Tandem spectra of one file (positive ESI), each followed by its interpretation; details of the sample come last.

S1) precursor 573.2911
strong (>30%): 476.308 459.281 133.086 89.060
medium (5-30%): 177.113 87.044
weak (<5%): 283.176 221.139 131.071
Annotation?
Best ion formula, uncertain: C20H49N2O14S+. Another ion of the same compound would help confirm this. Estimated probability 0.86. Elutes at 223 s.
Peaks:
87.044 C4H7O2+
89.060 C4H9O2+
131.071 C6H11O3+
177.113 C8H17O4+
221.139 C10H21O5+

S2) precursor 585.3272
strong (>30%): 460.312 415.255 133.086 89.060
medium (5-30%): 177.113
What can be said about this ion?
Low-mass fragments fit 89.060 C4H9O2+. Commonly read as 89.060 (polyethylene glycol unit), though other structures fit. Elutes at 208 s.

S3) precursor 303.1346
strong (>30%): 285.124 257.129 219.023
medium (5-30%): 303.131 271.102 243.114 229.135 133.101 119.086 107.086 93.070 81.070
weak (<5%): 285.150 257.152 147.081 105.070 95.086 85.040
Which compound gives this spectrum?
C16H19N2O4+; most likely C16H18N2O4 as [M+H]+. No structure assigned. Estimated probability 0.88. Elutes at 355 s.
Peaks:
81.070 C6H9+
85.040 C3H5N2O+
93.070 C7H9+
95.086 C7H11+
105.070 C8H9+ loss of C8H10N2O4
107.086 C8H11+ loss of C8H8N2O4
119.086 C9H11+ loss of C7H8N2O4
147.081 C10H11O+ loss of C6H8N2O3
229.135 C14H17N2O+ loss of C2H2O3
257.129 C15H17N2O2+ loss of CH2O2
285.124 C16H17N2O3+ loss of H2O
303.131 C16H19N2O4+ (precursor)
Ranked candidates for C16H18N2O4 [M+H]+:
C=CC1=C(C)C(=O)NC1=CC1=C(C)C(CCC(=O)O)C(=O)N1: 14%
C=CC1=C(C)C(=CC2=C(C)C(CCC(=O)O)C(=O)N2)NC1=O: 8%
something else: 78%

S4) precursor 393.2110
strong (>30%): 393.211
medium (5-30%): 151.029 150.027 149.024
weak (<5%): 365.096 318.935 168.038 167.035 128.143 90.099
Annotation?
Best ion formula, uncertain: C16H34NaO9+. Another ion of the same compound would help confirm this. Elutes at 44 s.

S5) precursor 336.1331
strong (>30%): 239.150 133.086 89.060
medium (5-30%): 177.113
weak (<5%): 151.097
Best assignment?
Tentatively O=S(=O)(O)OCCOCCOCCOCCOCCO (C10H22O9S, [M+NH4]+). Estimated probability 0.69. Elutes at 75 s.
Peaks:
89.060 C4H9O2+
151.097 C6H15O4+ loss of C4H11NO5S
177.113 C8H17O4+ loss of C2H9NO5S
239.150 C10H23O6+ loss of H3NO3S
Ranked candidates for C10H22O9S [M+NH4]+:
O=S(=O)(O)OCCOCCOCCOCCOCCO: 69%
something else: 31%

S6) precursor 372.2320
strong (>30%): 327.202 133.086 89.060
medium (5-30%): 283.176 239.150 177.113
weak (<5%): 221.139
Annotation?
[M+H]+ of C16H34O9, probably Octaethylene glycol, OCCOCCOCCOCCOCCOCCOCCOCCO. What was isolated is the M+1 isotope of that ion. Estimated probability 0.83. Elutes at 192 s.

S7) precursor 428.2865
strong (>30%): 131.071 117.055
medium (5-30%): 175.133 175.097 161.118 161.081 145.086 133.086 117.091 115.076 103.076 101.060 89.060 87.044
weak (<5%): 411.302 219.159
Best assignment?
C19H42NO9+; most likely C19H38O9 as [M+NH4]+. No structure assigned. Estimated probability 0.85. Elutes at 376 s.
Peaks:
87.044 C4H7O2+
89.060 C4H9O2+
101.060 C5H9O2+
103.076 C5H11O2+
115.076 C6H11O2+
117.055 C5H9O3+
117.091 C6H13O2+
131.071 C6H11O3+
145.086 C7H13O3+
161.081 C7H13O4+
161.118 C8H17O3+
175.097 C8H15O4+
175.133 C9H19O3+
Ranked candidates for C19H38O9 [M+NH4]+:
COC(=O)CCOCCOCCOCCOCCOCCOCCOC(C)C: 18%
CCOCCOCCOCCOCCOCCOCCOCCC(=O)OCC: 14%
something else: 68%

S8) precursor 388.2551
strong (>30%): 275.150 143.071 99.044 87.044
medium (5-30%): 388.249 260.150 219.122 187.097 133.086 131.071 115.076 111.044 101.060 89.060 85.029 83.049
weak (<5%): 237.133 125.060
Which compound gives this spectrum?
Best ion formula, uncertain: C16H38NO9+. Estimated probability 0.58. Elutes at 311 s.
Peaks:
83.049 C5H7O+
85.029 C4H5O2+
87.044 C4H7O2+
89.060 C4H9O2+
99.044 C5H7O2+
101.060 C5H9O2+
111.044 C6H7O2+
115.076 C6H11O2+
125.060 C7H9O2+
131.071 C6H11O3+
143.071 C7H11O3+
187.097 C9H15O4+
275.150 C13H23O6+ loss of C3H15NO3

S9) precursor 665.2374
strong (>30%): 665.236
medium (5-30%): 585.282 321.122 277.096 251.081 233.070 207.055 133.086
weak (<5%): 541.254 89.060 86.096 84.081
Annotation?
Low-mass fragments fit 89.060 C4H9O2+, 86.096 C5H12N+, 84.081 C5H10N+. Commonly read as 89.060 (polyethylene glycol unit), 86.096 (leucine or isoleucine immonium), 84.081 (lysine or pipecolate immonium), though other structures fit. Elutes at 246 s.

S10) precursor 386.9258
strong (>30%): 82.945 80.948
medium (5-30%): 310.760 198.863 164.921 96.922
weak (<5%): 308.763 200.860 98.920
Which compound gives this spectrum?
Likely inorganic or metal-containing ion. Estimated probability 0.80. Elutes at 38 s.

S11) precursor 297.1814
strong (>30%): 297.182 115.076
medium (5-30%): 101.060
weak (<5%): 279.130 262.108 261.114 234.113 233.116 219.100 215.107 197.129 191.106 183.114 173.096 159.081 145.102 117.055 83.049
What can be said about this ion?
Best ion formula, uncertain: C15H25N2O4+. Estimated probability 0.56. Elutes at 249 s.
Peaks:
83.049 C5H7O+
101.060 C5H9O2+ loss of C10H16N2O2
115.076 C6H11O2+ loss of C9H14N2O2
117.055 C5H9O3+ loss of C10H16N2O
145.102 C11H13+ loss of C4H12N2O4
159.081 C11H11O+ loss of C4H14N2O3
173.096 C12H13O+ loss of C3H12N2O3
183.114 C9H15N2O2+ loss of C6H10O2
197.129 C10H17N2O2+ loss of C5H8O2
215.107 C14H15O2+ loss of CH10N2O2
234.113 C13H16NO3+ loss of C2H9NO
297.182 C15H25N2O4+ (precursor)

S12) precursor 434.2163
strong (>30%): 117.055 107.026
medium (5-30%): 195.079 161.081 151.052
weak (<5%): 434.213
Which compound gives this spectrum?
Tentatively COC(=O)COCCOCCOCCOCCOCCOCCOCCCl (C17H33ClO9, [M+NH4]+). Likely class: Carboxylic acids and derivatives. Estimated probability 0.65. Elutes at 365 s.
Peaks:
107.026 C4H8ClO+
117.055 C5H9O3+
151.052 C6H12ClO2+
161.081 C7H13O4+
195.079 C8H16ClO3+
434.213 C17H37ClNO9+ (precursor)
Ranked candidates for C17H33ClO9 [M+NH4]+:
COC(=O)COCCOCCOCCOCCOCCOCCOCCCl: 65%
O=C(O)CCOCCOCCOCCOCCOCCOCCOCCCl: 4%
something else: 31%

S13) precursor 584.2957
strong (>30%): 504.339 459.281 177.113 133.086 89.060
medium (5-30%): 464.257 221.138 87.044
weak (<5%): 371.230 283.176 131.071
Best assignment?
Precursor loses SO3 to 504.339. Low-mass fragments fit 89.060 C4H9O2+, 87.044 C4H7O2+. Commonly read as 89.060 (polyethylene glycol unit), though other structures fit. Elutes at 222 s.

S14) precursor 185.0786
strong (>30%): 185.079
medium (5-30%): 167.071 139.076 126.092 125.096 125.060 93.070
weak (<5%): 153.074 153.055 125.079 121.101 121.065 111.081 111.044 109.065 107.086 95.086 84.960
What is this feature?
The ion is C7H14NaO4+. Another ion of the same compound would help confirm this. Elutes at 221 s.

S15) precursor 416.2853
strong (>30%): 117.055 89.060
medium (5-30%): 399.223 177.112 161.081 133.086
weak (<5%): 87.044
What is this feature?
C18H42NO9+; most likely C18H38O9 as [M+NH4]+. No structure assigned. Estimated probability 0.85. Elutes at 259 s.
Peaks:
89.060 C4H9O2+
117.055 C5H9O3+
161.081 C7H13O4+
177.112 C8H17O4+

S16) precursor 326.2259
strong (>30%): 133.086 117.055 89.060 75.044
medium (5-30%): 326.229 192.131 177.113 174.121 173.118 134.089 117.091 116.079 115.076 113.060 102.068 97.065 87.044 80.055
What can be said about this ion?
C15H33O7+; most likely C15H32O7 as [M+H]+. No structure assigned. What was isolated is the M+1 isotope of that ion. Estimated probability 0.76. Elutes at 262 s.

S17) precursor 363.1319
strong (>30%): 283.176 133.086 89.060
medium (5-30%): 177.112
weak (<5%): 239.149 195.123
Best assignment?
Best ion formula, uncertain: C12H27O10S+. Another ion of the same compound would help confirm this. Estimated probability 0.63. Elutes at 148 s.
Peaks:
89.060 C4H9O2+
177.112 C8H17O4+ loss of C4H10O6S
283.176 C12H27O7+ loss of SO3

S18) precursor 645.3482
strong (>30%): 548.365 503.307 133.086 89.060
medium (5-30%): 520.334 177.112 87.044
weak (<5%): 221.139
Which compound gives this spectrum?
Low-mass fragments fit 89.060 C4H9O2+, 87.044 C4H7O2+. Commonly read as 89.060 (polyethylene glycol unit), though other structures fit. Elutes at 234 s.

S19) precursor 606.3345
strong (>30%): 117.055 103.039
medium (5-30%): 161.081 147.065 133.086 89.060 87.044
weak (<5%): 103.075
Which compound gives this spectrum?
[M+NH4]+ of C25H48O15, probably COC(=O)COCCOCCOCCOCCOCCOCCOCCOCCOCCOCCOCC(=O)O. Estimated probability 0.71. Elutes at 312 s.
Peaks:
87.044 C4H7O2+
89.060 C4H9O2+
103.039 C4H7O3+
103.075 C5H11O2+
117.055 C5H9O3+
147.065 C6H11O4+
161.081 C7H13O4+
Ranked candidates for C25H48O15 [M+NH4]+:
COC(=O)COCCOCCOCCOCCOCCOCCOCCOCCOCCOCCOCC(=O)O: 71%
something else: 29%

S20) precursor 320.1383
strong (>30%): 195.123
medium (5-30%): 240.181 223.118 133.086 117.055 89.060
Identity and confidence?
Precursor loses SO3 to 240.181. Low-mass fragments fit 117.055 C5H9O3+, 89.060 C4H9O2+. Commonly read as 89.060 (polyethylene glycol unit), though other structures fit. Elutes at 68 s.

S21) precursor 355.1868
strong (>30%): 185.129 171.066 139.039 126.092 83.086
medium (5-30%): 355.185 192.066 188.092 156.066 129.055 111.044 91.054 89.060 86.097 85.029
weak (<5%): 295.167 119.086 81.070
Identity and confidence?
C17H27N2O6+; most likely C17H26N2O6 as [M+H]+. No structure assigned. Estimated probability 0.84. Elutes at 361 s.
Peaks:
81.070 C6H9+
83.086 C6H11+
85.029 C4H5O2+
86.097 C5H12N+
89.060 C4H9O2+
91.054 C7H7+
111.044 C6H7O2+
119.086 C9H11+
126.092 C7H12NO+
129.055 C6H9O3+
139.039 C7H7O3+
156.066 C7H10NO3+ loss of C10H17NO3
171.066 C8H11O4+ loss of C9H16N2O2
185.129 C9H17N2O2+ loss of C8H10O4
188.092 C8H14NO4+ loss of C9H13NO2
192.066 C10H10NO3+ loss of C7H17NO3
295.167 C15H23N2O4+ loss of C2H4O2
355.185 C17H27N2O6+ (precursor)

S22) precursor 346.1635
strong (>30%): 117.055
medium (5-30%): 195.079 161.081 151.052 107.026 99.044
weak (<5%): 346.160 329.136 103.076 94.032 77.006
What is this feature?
Best ion formula, uncertain: C17H25NNaO5+. Another ion of the same compound would help confirm this. Estimated probability 0.87. Elutes at 341 s.
Peaks:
99.044 C5H7O2+
117.055 C5H9O3+
161.081 C7H13O4+ loss of C10H12NNaO
195.079 C12H12NaO+ loss of C5H13NO4
346.160 C17H25NNaO5+ (precursor)

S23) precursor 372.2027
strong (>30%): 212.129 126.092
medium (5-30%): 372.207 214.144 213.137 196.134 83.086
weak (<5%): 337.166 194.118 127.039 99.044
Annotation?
Best ion formula, uncertain: C18H30NO7+. Estimated probability 0.64. Elutes at 372 s.
Peaks:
83.086 C6H11+
99.044 C5H7O2+
126.092 C7H12NO+
194.118 C11H16NO2+ loss of C7H14O5
196.134 C11H18NO2+ loss of C7H12O5
212.129 C11H18NO3+ loss of C7H12O4
214.144 C11H20NO3+ loss of C7H10O4

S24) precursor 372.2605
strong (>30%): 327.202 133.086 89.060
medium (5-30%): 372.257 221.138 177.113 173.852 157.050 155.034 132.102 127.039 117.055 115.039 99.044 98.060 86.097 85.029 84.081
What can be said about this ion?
C16H38NO8+; most likely C16H34O8 as [M+NH4]+. No structure assigned. Estimated probability 0.83. Elutes at 60 s.
Peaks:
85.029 C4H5O2+
89.060 C4H9O2+
99.044 C5H7O2+
115.039 C5H7O3+
117.055 C5H9O3+
127.039 C6H7O3+
155.034 C7H7O4+
157.050 C7H9O4+
177.113 C8H17O4+ loss of C8H21NO4
327.202 C14H31O8+ loss of C2H7N
372.257 C16H38NO8+ (precursor)
Ranked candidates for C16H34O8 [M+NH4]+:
CCOCCOCCOCCOCCOCCOCCOCCO: 30%
CCC(O)COCCOCCOCCOCCOCCOCCO: 5%
something else: 65%

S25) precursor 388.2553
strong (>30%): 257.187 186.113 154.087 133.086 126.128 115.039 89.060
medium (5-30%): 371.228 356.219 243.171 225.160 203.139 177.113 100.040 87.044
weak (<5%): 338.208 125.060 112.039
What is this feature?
Precursor loses NH3 to 371.228. Low-mass fragments fit 154.087 C8H12NO2+, 126.128 C8H16N+, 115.039 C5H7O3+, 100.040 C4H6NO2+, 89.060 C4H9O2+, 87.044 C4H7O2+. Commonly read as 89.060 (polyethylene glycol unit), though other structures fit. Elutes at 176 s.

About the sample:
Source given for the study: environmental samples
Acquired on: Q Exactive
Material: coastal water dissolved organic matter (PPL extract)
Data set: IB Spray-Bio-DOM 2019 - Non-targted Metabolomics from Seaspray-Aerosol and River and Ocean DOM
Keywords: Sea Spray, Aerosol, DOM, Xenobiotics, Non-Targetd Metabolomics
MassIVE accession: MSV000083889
